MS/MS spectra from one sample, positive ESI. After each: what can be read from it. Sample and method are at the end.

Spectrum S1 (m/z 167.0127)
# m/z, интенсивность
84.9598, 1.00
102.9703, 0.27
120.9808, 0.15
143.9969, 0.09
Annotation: Likely inorganic or metal-containing ion. Confidence 0.80. Retention time: 185 s.

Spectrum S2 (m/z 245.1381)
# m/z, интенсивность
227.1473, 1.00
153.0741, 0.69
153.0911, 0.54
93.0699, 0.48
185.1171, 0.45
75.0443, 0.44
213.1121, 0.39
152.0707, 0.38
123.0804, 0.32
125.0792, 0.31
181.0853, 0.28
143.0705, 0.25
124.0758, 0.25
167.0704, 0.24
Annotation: Ion C12H21O5+, likely [M+H]+ of C12H20O5; structure open. This scan alone may not settle the call. Confidence 0.85. Retention time: 183 s.
Peaks:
75.0443: C3H7O2+
93.0699: C7H9+
123.0804: C8H11O+
143.0705: C7H11O3+
153.0911: C9H13O2+
167.0704: C9H11O3+
181.0853: C10H13O3+
185.1171: C10H17O3+
213.1121: C11H17O4+

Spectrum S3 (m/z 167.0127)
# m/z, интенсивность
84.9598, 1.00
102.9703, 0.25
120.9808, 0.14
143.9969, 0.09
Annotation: Likely inorganic or metal-containing ion. Confidence 0.80. Retention time: 191 s.

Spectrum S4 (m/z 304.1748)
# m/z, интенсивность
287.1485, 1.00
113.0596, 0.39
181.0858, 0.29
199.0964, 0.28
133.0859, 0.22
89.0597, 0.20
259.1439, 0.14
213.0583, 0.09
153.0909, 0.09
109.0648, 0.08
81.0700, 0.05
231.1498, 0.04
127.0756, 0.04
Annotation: Ion C14H26NO6+, likely [M+NH4]+ of C14H22O6; structure open. Confidence 0.87. Retention time: 195 s.
Peaks:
81.0700: C6H9+
89.0597: C4H9O2+
109.0648: C7H9O+
113.0596: C6H9O2+
127.0756: C7H11O2+
133.0859: C6H13O3+
153.0909: C9H13O2+
199.0964: C10H15O4+
287.1485: C14H23O6+

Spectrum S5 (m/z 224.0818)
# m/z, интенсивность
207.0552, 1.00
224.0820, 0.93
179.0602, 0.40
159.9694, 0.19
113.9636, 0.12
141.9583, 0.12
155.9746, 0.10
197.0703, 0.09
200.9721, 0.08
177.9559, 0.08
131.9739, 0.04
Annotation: Tentatively phenazine-1-carboxamide, NC(=O)c1cccc2nc3ccccc3nc12 (C13H9N3O, [M+H]+). This scan alone may not settle the call. Confidence 0.61. Retention time: 192 s.
Peaks:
179.0602: C12H7N2+
197.0703: C12H9N2O+
207.0552: C13H7N2O+
224.0820: C13H10N3O+ precursor
Chance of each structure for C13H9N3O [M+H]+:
phenazine-1-carboxamide, NC(=O)c1cccc2nc3ccccc3nc12 (61%)
something else (39%)

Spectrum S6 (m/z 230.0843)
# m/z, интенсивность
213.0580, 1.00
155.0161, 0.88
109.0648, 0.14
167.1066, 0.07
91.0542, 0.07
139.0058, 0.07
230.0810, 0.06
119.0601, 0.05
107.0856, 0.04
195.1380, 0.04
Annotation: Tentatively 1-(4-methylphenyl)sulfonylpropan-2-one, CC(=O)CS(=O)(=O)c1ccc(C)cc1 (C10H12O3S, [M+NH4]+). Likely class: Benzene and substituted derivatives. Confidence 0.56. Retention time: 179 s.
Peaks:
91.0542: C7H7+
107.0856: C8H11+
109.0648: C7H9O+
155.0161: C7H7O2S+
167.1066: C10H15O2+
213.0580: C10H13O3S+
Chance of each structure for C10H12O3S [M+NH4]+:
1-(4-methylphenyl)sulfonylpropan-2-one, CC(=O)CS(=O)(=O)c1ccc(C)cc1 (56%)
something else (44%)

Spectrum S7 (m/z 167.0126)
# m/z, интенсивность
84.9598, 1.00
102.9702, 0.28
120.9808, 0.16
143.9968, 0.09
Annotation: Likely inorganic or metal-containing ion. Confidence 0.80. Retention time: 179 s.

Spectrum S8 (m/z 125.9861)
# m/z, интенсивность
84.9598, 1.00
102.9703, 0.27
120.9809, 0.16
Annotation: Reads as calcium adduct ion (CaC3H4NO2+). Confidence 0.65. Retention time: 189 s.

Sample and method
Organism: Homo sapiens
MS platform: Q Exactive
Study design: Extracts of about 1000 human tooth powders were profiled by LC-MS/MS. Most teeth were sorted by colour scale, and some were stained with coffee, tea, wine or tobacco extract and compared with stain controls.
Material: tooth powder
Extract: methanol-water (1:1)
Method: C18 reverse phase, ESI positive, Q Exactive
Clinical group: no disease reported
Title: phase2 1000 teeth
MassIVE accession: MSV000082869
